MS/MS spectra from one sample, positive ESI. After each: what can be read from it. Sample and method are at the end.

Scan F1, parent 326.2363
  67.055/39 C5H7+
  79.054/27 C6H7+
  81.069/52 C6H9+
  91.055/69 C7H7+
  93.069/43 C7H9+
  95.085/36 C7H11+
  105.070/55 C8H9+
  115.055/36
  117.070/40 C9H9+
  119.085/47 C9H11+
  128.062/36 C10H8+•
  129.059/100
  131.086/96 C10H11+
  133.101/37 C10H13+
  141.071/28
  143.085/39 C11H11+
  145.101/55 C11H13+
  147.116/25 C11H15+
  157.101/61 C12H13+
  171.116/71 C13H15+
  177.092/27 C11H13O2+
  227.179/39 C17H23+
Annotation: Tentative composition C18H32NO4+. RT = 357 s

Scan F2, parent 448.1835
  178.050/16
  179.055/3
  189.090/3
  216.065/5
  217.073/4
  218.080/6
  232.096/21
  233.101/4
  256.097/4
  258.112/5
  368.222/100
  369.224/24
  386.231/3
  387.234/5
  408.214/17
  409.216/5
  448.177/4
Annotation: Mass differences fit SO3 to 368.222. Candidate ion formulas, none certain: C23H30NO6S+ (68% of fragment height). RT = 359 s

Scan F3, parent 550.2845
  81.070/3
  107.050/3
  163.038/10 C9H7O3+
  178.048/4
  189.164/2
  218.082/3
  296.092/16 C17H14NO4+
  297.099/9 C17H15NO4+•
  298.104/3
  371.221/8 C23H31O4+
  372.229/3
  386.231/10 C23H32NO4+
  387.237/3
  389.232/9 C23H33O5+
  398.231/4 C24H32NO4+
  468.276/3 C28H38NO5+
  504.275/71 C31H38NO5+
  505.277/24
  506.281/3
  550.279/100 C32H40NO7+ (precursor)
Annotation: Ion C32H40NO7+, likely [M+H]+ of C32H39NO7; structure open. RT = 363 s.
Possible structures for C32H39NO7 [M+H]+ (probability): SMTP-14, CC(C)=CCCC(C)=CCCC1(C)Oc2c(c(O)cc3c2CN(C(Cc2ccc(O)cc2)C(=O)O)C3=O)CC1O 20%; CC1CCC2C(C)(C)C(O)C(O)CC2(C)C12Cc1c(O)cc3c(c1O2)CN(C(Cc1ccccc1)C(=O)O)C3=O 11%; CC(C)=CCCC(C)=CCCC1(C)Oc2c(c(O)cc3c2CN(C(Cc2ccccc2O)C(=O)O)C3=O)CC1O 9%; CC(C)=CCCC(C)=CCCC1(C)Oc2c(c(O)cc3c(O)n(C(Cc4ccc(O)cc4)C(=O)O)cc23)CC1O 3%; none of these 57%

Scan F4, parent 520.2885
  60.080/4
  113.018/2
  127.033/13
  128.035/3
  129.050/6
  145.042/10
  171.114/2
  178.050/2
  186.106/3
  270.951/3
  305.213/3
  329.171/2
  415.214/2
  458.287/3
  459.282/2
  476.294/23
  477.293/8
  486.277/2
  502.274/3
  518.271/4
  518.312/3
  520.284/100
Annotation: Mass differences fit H2O to 502.274, CO2 to 476.294. Small ions: 60.080 C3H10N+. RT = 371 s

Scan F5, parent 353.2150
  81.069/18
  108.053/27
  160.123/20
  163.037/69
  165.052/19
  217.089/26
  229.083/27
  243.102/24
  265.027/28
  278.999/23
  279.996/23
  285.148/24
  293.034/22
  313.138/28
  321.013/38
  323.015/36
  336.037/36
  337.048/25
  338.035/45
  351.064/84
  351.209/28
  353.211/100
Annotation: Tentative composition C23H29O3+. Some main peaks are unassigned, so the spectrum may be mixed. RT = 372 s

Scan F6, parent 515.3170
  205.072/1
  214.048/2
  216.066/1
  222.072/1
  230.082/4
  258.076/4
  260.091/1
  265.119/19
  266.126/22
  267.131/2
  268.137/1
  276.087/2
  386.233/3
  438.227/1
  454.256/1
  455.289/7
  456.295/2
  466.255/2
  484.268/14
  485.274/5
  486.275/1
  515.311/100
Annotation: Mass differences fit CH5N to 484.268, C2H4O2 to 455.289. RT = 373 s

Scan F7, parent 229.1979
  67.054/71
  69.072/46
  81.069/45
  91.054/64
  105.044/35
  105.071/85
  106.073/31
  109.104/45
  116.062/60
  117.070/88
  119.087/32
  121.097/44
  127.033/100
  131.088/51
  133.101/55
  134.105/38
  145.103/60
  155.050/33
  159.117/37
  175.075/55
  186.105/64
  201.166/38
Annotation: Tentative composition C17H25+. This spectrum alone may not be enough to confirm it. Some main peaks are unassigned, so the spectrum may be mixed. RT = 375 s

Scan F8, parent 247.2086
  67.055/28
  77.038/20 C6H5+
  79.054/47 C6H7+
  81.068/22
  91.054/63 C7H7+
  93.069/30 C7H9+
  95.086/22 C7H11+
  97.064/19 C6H9O+
  105.044/30
  105.069/76 C8H9+
  107.085/60 C8H11+
  109.099/36
  115.052/24
  121.100/46
  131.085/44 C10H11+
  133.101/37 C10H13+
  135.117/33 C10H15+
  145.100/31 C11H13+
  179.071/21
  189.165/100
  229.195/54 C17H25+
  230.198/21
Annotation: Ion formula C17H27O+; adduct and structure open. RT = 381 s

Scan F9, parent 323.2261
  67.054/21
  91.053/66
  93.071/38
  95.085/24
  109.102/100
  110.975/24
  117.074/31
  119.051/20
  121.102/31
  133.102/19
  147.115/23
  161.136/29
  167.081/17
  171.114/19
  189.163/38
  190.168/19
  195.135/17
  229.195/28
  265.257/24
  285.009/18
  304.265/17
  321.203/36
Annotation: Small ions: 133.102 C10H13+, 121.102 C9H13+, 109.102 C8H13+, 95.085 C7H11+, 67.054 C5H7+. RT = 383 s

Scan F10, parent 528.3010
  71.048/5 C4H7O+
  178.049/8 C9H8NO3+
  179.056/6
  189.056/12
  190.048/9
  208.064/5
  216.066/10 C12H10NO3+
  216.100/12 C13H14NO2+
  232.096/5 C13H14NO3+
  260.091/58 C14H14NO4+
  261.095/8
  278.103/26 C14H16NO5+
  279.105/8
  384.217/22 C23H30NO4+
  385.221/7
  467.235/10
  468.275/10 C28H38NO5+
  483.235/14 C28H35O7+
  503.150/7
  511.227/6
  526.313/7
  528.296/100 C30H42NO7+ (precursor)
Annotation: Tentatively CC(=O)OC1CCC23Oc4c(c(O)cc5c4CN(CCCCC(=O)O)C5=O)CC2(C)C(C)CCC3C1(C)C or a related isomer (C30H41NO7, [M+H]+). RT = 387 s.
Possible structures for C30H41NO7 [M+H]+ (probability): CC(=O)OC1CCC23Oc4c(c(O)cc5c4CN(CCCCC(=O)O)C5=O)CC2(C)C(C)CCC3C1(C)C 19%; SQ-02-S-V1, CC(=O)OC1CCC23Oc4c(c(O)cc5c4CN(C(C(=O)O)C(C)C)C5=O)CC2(C)C(C)CCC3C1(C)C 16%; none of these 65%

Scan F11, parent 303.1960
  55.055/7 C4H7+
  69.070/7 C5H9+
  78.042/7
  81.071/15 C6H9+
  95.085/6 C7H11+
  105.070/21 C8H9+
  122.057/7
  134.102/13
  136.121/10
  147.112/7
  183.117/6 C14H15+
  189.164/10 C14H21+
  190.168/20
  191.072/7
  198.003/6
  225.868/7
  245.152/23
  247.166/13 C14H24NaO2+
  268.971/12
  270.987/9
  285.144/10
  303.192/100 C17H28NaO3+ (precursor)
Annotation: Tentative composition C17H28NaO3+. RT = 389 s

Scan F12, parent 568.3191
  81.069/5 C6H9+
  95.085/8 C7H11+
  109.102/5 C8H13+
  123.116/9 C9H15+
  137.132/12 C10H17+
  179.034/100 C9H7O4+
  180.036/12
  191.179/5 C14H23+
  207.064/13 C11H11O4+
  221.077/5
  247.099/4
  261.109/3
  275.129/6
  289.147/4
  371.222/52 C23H31O4+
  372.224/15
  373.225/4
  502.147/3
Annotation: Tentative composition C29H46NO10+. RT = 393 s

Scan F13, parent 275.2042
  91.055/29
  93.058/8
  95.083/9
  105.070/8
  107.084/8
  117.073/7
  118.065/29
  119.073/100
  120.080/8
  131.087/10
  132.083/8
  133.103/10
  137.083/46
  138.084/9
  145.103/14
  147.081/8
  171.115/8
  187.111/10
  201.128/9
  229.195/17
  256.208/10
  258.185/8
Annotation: Ion formula C18H27O2+; adduct and structure open. A better scan would help confirm this. RT = 393 s

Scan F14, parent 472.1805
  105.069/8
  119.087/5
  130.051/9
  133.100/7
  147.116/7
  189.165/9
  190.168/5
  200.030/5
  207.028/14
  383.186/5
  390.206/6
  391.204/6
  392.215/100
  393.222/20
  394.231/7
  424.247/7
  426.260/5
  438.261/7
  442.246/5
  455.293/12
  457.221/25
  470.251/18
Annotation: Tentative composition C23H31NNaO6S+. Another ion of the same compound would help confirm this. Some main peaks are unassigned, so the spectrum may be mixed. RT = 396 s

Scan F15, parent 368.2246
  55.055/15 C4H7+
  79.055/18 C6H7+
  81.068/12
  91.053/25
  105.069/15 C8H9+
  107.013/13
  107.050/13
  109.100/17
  122.024/15 C6H4NO2+
  123.117/19 C9H15+
  124.040/40 C6H6NO2+
  148.039/12 C8H6NO2+
  151.038/18 C8H7O3+
  154.014/12
  163.040/54 C9H7O3+
  176.034/100 C9H6NO3+
  177.069/15 C14H9+
  178.050/34 C9H8NO3+
  179.035/93
  189.066/22
  243.108/17
  368.227/41
Annotation: Tentative composition C23H30NO3+. A better scan would help confirm this. RT = 398 s

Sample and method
Source: Stachybotrys
MS platform: Xevo G2 Q-Tof
Study design: Saprobic Stachybotrys fungi isolated from semi-arid regions of Brazil were cultured with different additives, likely to induce spirolactam/spirolactone metabolites. Each treatment has a matching blank (medium) sample.
Dataset: Stachybotrys at
